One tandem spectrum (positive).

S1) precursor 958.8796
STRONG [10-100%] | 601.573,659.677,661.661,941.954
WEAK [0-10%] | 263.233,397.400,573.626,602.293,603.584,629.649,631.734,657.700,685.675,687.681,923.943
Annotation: Tentative composition C61H116NO6+. tR 29.6 min.

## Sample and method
Organism or sample type: Homo sapiens
Mass spectrometer: LTQ Velos ETD
Preparation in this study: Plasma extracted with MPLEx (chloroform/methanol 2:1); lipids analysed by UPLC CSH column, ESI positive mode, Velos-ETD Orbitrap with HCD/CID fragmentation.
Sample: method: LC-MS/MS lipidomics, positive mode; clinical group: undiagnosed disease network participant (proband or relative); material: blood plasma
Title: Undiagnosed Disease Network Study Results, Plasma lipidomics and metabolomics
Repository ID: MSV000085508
